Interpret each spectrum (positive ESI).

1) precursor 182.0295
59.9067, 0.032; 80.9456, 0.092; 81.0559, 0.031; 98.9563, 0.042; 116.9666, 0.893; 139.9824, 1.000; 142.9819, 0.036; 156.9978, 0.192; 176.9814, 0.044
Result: Likely inorganic or metal-containing ion. Confidence 0.80. RT 4.1 min.

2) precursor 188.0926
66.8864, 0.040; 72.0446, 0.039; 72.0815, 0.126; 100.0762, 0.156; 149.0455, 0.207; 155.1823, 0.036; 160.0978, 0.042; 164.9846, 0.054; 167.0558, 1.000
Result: Likely siloxane background ion. Confidence 0.95. RT 4.1 min.

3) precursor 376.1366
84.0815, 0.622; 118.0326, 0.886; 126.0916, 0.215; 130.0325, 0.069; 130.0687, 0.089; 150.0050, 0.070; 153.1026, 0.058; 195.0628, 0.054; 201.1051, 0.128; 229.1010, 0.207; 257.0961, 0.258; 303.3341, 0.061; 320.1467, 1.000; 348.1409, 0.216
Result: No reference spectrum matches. Tentative formulas, best first: C15H26N3O4S2+, score 0.47. Mass differences fit CO to 348.1409. Small ions: 153.1026 C8H13N2O+, 126.0916 C7H12NO+, 84.0815 C5H10N+. Commonly read as 84.0815 (lysine or pipecolate immonium), though other structures fit. RT 4.3 min.

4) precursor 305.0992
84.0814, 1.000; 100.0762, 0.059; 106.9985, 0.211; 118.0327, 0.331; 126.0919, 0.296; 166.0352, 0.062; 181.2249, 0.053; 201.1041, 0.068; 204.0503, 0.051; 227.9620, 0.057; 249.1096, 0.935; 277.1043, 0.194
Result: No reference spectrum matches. Tentative formulas, best first: C12H21N2O3S2+, score 0.67. Top candidate: [M+H]+ of C12H20N2O3S2. If C12H21N2O3S2+: peaks explained: 277.1043 C11H21N2O2S2+, 249.1096 C10H21N2OS2+, 166.0352 C5H12NOS2+, 126.0919 C7H12NO+, 118.0327 C4H8NOS+, 106.9985 C3H7S2+, 100.0762 C5H10NO+, 84.0814 C5H10N+. Mass differences fit CO to 277.1043. RT 5.3 min.

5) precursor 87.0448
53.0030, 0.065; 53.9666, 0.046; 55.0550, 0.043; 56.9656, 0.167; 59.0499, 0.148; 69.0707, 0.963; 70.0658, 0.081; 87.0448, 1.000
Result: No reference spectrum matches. No formula scored well. Mass differences fit CO to 59.0499. RT 5.5 min.

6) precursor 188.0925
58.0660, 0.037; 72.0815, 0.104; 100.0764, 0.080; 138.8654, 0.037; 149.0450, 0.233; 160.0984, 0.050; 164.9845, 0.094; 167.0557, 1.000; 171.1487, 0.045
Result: Likely siloxane background ion. Confidence 0.95. RT 5.5 min.

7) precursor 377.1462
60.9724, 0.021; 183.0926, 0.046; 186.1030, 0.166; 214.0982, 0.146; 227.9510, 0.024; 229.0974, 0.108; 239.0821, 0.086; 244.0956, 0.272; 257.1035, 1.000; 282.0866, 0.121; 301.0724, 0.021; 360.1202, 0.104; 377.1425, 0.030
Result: Likely Riboflavin, Cc1cc2nc3c(=O)[nH]c(=O)nc-3n(CC(O)C(O)C(O)CO)c2cc1C (C17H20N4O6, [M+H]+). Confidence 0.81. RT 5.7 min.
Peak formulas, by exact mass: 377.1425: C17H21N4O6+ (precursor) | 360.1202: C17H18N3O6+ (loss of NH3) | 239.0821: C14H11N2O2+ | 229.0974: C13H13N2O2+ | 214.0982: C12H12N3O+ | 186.1030: C11H12N3+ | 183.0926: C12H11N2+
Possible structures for C17H20N4O6 [M+H]+ (probability): Riboflavin, Cc1cc2nc3c(=O)[nH]c(=O)nc-3n(CC(O)C(O)C(O)CO)c2cc1C 81% | none of these 19%

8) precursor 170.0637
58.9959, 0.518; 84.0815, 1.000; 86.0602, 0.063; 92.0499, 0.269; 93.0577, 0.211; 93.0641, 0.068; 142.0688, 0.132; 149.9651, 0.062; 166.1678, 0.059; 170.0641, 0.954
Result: Best ion formula, uncertain: C8H12NOS+. Confidence 0.74. RT 5.9 min.
Peak formulas, by exact mass: 170.0641: C8H12NOS+ (precursor) | 142.0688: C7H12NS+ (loss of CO) | 93.0577: C6H7N+• | 92.0499: C6H6N+ (loss of C2H6OS) | 86.0602: C4H8NO+ (loss of C4H4S) | 84.0815: C5H10N+ (loss of C3H2OS) | 58.9959: C2H3S+

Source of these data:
Organism: Escherichia coli
MS platform: Q Exactive HF
Run details: extract: 80% methanol; treatment: CutA protein flow injection; genotype: wild type
Dataset: Native metabolomics of E.coli CutA with cell extracts of E.coli and S.elongatus WT and deltaCutA
